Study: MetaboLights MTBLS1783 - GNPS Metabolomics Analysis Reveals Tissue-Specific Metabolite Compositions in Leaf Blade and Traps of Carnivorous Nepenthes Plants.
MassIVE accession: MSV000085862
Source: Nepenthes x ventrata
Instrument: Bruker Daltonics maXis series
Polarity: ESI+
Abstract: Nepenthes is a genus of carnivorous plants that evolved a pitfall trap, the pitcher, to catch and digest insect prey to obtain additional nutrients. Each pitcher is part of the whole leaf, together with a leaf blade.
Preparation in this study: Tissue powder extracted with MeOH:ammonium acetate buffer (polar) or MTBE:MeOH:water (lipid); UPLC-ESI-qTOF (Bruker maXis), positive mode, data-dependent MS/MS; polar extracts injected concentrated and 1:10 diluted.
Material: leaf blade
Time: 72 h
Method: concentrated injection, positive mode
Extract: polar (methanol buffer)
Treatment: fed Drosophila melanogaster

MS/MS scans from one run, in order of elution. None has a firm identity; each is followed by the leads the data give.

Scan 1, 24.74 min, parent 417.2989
57.035 59
57.071 73
69.069 139 C5H9+
69.092 71
71.086 165 C5H11+
83.085 87 C6H11+
85.101 82 C6H13+
95.086 113 C7H11+
109.967 72
111.117 51 C8H15+
125.131 67
149.022 470 C8H5O3+
150.068 62
151.075 999 C9H11O2+
152.075 71
153.056 57
167.030 57
177.090 92 C11H13O2+
191.105 117
220.064 50
248.174 56
410.196 63
ID: Tentative composition C26H41O4+.
Ranked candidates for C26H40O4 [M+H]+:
  2-[(Z)-octadec-9-enoxy]carbonylbenzoic acid, CCCCCCCCC=CCCCCCCCCOC(=O)c1ccccc1C(=O)O, p=14%
  2-[(E)-octadec-8-enoxy]carbonylbenzoic acid, CCCCCCCCCC=CCCCCCCCOC(=O)c1ccccc1C(=O)O, p=7%
  2-[(E)-octadec-7-enoxy]carbonylbenzoic acid, CCCCCCCCCCC=CCCCCCCOC(=O)c1ccccc1C(=O)O, p=7%
  2-[(E)-octadec-2-enoxy]carbonylbenzoic acid, CCCCCCCCCCCCCCCC=CCOC(=O)c1ccccc1C(=O)O, p=5%
  2-[(E)-octadec-15-enoxy]carbonylbenzoic acid, CCC=CCCCCCCCCCCCCCCOC(=O)c1ccccc1C(=O)O, p=4%
  not listed, p=63%

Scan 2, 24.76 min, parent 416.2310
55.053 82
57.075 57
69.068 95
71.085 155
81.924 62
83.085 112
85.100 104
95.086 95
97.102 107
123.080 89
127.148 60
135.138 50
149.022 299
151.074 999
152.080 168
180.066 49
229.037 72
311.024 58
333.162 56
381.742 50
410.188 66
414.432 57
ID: Fragments with one fitting formula: 127.148 C9H19+, 95.086 C7H11+, 85.100 C6H13+, 83.085 C6H11+, 71.085 C5H11+.

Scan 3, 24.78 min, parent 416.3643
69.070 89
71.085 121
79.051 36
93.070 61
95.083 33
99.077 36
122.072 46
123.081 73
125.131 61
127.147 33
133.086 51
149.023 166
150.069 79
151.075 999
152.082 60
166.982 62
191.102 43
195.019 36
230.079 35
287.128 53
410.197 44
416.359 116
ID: Fragments with one fitting formula: 133.086 C6H13O3+, 123.081 C8H11O+, 93.070 C7H9+, 71.085 C5H11+, 69.070 C5H9+.

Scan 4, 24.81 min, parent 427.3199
71.089 37
79.054 42 C6H7+
81.073 45
82.074 44
93.069 126 C7H9+
106.130 37
109.099 118
123.118 55
134.086 55
135.027 45
136.088 47
137.061 52
149.060 77 C9H9O2+
166.057 49
166.885 42
167.070 999 C9H11O3+
169.017 45
176.978 48
204.186 45
215.179 54 C16H23+
221.112 46
427.317 192 precursor
ID: Tentative composition C28H43O3+. Likely class: Prenol lipids.

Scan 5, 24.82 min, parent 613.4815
81.069 310 C6H9+
83.085 122 C6H11+
93.070 145 C7H9+
95.086 162 C7H11+
105.074 93
107.085 167 C8H11+
109.101 268 C8H13+
119.085 124 C9H11+
121.101 139 C9H13+
123.116 160 C9H15+
131.085 100 C10H11+
133.100 85 C10H13+
135.118 184
145.100 126 C11H13+
147.118 115
149.133 194
161.132 184 C12H17+
261.221 135 C18H29O+
337.271 141
595.473 97 C39H63O4+ (H2O lost)
611.281 199
613.483 999 precursor
ID: Likely formula C39H64O5 ([M+H]+, ion C39H65O5+).

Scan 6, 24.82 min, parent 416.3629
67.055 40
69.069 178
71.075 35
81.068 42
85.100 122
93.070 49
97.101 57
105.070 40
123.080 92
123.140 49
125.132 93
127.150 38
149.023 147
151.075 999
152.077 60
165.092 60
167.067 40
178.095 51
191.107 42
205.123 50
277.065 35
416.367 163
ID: Fragments with one fitting formula: 125.132 C9H17+, 123.080 C8H11O+, 97.101 C7H13+, 85.100 C6H13+, 69.069 C5H9+.

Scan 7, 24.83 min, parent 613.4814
69.070 65 C5H9+
79.054 145 C6H7+
81.069 133 C6H9+
93.069 72 C7H9+
95.085 218 C7H11+
107.085 98 C8H11+
109.101 67 C8H13+
119.086 84 C9H11+
121.103 106
123.117 217 C9H15+
133.100 128 C10H13+
135.118 68
147.118 252
149.133 103
157.101 77 C12H13+
161.132 138 C12H17+
173.133 86
177.164 106 C13H21+
259.204 87 C18H27O+
335.257 110 C21H35O3+
611.295 86
613.481 999 precursor
ID: Tentative composition C39H65O5+.

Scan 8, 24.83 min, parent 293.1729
57.069 295 C4H9+
71.087 55
85.105 127
105.086 80
121.030 59
139.038 71 C7H7O3+
140.039 41
149.022 999 C8H5O3+
150.025 136
152.061 59
165.071 66
168.039 79
210.106 64
253.098 64
269.150 95
ID: Tentative composition C17H25O4+. This scan alone may not settle the call.
Ranked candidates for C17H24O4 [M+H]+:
  monoisononyl phthalate, CC(C)CCCCCCOC(=O)c1ccccc1C(=O)O, p=7%
  2-(4-methyloctoxycarbonyl)benzoic acid, CCCCC(C)CCCOC(=O)c1ccccc1C(=O)O, p=4%
  2-nonoxycarbonylbenzoic acid, CCCCCCCCCOC(=O)c1ccccc1C(=O)O, p=4%
  not listed, p=85%

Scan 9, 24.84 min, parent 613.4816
67.054 127 C5H7+
69.069 80 C5H9+
81.069 151 C6H9+
91.054 93 C7H7+
93.069 179 C7H9+
95.084 348 C7H11+
109.101 210 C8H13+
119.087 95
121.100 140 C9H13+
123.114 147
133.100 170 C10H13+
135.117 151 C10H15+
149.132 114 C11H17+
159.116 92 C12H15+
161.131 107
163.149 83
173.133 95 C13H17+
175.146 114
259.204 197 C18H27O+
261.220 142 C18H29O+
337.272 97 C21H37O3+
613.481 999 precursor
ID: Tentative composition C39H65O5+.

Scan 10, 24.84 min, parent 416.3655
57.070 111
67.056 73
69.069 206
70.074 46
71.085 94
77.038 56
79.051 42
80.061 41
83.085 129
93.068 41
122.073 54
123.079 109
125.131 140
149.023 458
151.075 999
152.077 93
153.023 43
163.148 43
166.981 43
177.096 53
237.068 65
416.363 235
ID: Fragments with one fitting formula: 125.131 C9H17+, 83.085 C6H11+, 77.038 C6H5+, 71.085 C5H11+, 57.070 C4H9+.

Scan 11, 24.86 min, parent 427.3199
80.998 58
93.068 108
95.085 124 C7H11+
95.100 58
97.101 76 C7H13+
109.100 96 C8H13+
111.081 60 C7H11O+
121.050 61
135.114 61
137.068 71
143.070 63 C7H11O3+
165.052 141
167.070 999 C9H11O3+
177.051 70
177.091 115
184.073 57
207.097 58
219.210 68 C16H27+
234.186 57
249.026 61
261.011 60
427.320 149 precursor
ID: Tentative composition C28H43O3+.
Ranked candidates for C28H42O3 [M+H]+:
  CC(C)=CCCC(C)=CCCC(C)=CCCC1(C)CCc2c(C)c(OO)cc(C)c2O1, p=14%
  CC(C)=CCCC(C)=CCCC(C)=CCCC1(C)CCc2c(C)c(C)c(O)c(O)c2O1, p=10%
  CC(C)=CCCC(C)=CCCC(C)=CCCC1(C)CCc2cc(OO)c(C)c(C)c2O1, p=8%
  not listed, p=68%

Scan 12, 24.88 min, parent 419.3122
57.070 145 C4H9+
57.080 99
71.086 147 C5H11+
81.071 78
83.084 173
85.100 291
86.102 89
89.058 105
97.026 89
111.116 112 C8H15+
123.078 85
127.147 260
134.961 74
149.023 999 C8H5O3+
150.025 120
151.075 989 C9H11O2+
152.077 116
164.977 97
168.986 81
248.126 78
275.186 80
417.370 89
ID: Tentative composition C26H43O4+.
Ranked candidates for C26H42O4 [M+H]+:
  Diisononyl phthalate, CC(C)CCCCCCOC(=O)c1ccccc1C(=O)OCCCCCCC(C)C, p=16%
  not listed, p=84%

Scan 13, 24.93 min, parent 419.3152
55.058 119
57.070 186 C4H9+
69.071 102
71.085 362 C5H11+
83.083 98
85.100 188 C6H13+
85.112 91
95.086 107 C7H11+
109.063 112
123.078 157
125.059 270 C7H9O2+
125.130 160
127.149 215
149.022 999 C8H5O3+
150.029 241
151.075 863 C9H11O2+
152.078 346
153.056 162
154.057 167
167.027 100
275.164 105 C17H23O3+
320.103 102
ID: Tentative composition C26H43O4+.
Ranked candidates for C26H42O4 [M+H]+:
  Diisononyl phthalate, CC(C)CCCCCCOC(=O)c1ccccc1C(=O)OCCCCCCC(C)C, p=25%
  not listed, p=75%

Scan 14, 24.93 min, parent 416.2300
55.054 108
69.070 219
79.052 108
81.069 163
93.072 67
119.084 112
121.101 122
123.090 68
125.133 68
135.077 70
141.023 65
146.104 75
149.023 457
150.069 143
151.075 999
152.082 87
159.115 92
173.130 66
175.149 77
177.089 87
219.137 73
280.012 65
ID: Fragments with one fitting formula: 121.101 C9H13+, 119.084 C9H11+, 69.070 C5H9+, 55.054 C4H7+.

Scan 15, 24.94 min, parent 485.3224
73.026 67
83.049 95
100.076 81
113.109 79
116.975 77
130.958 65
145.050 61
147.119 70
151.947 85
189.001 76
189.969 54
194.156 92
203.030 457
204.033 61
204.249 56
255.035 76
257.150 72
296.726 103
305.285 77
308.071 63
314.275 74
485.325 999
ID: The ion is C28H46NaO5+. Another ion of the same compound would help confirm this.
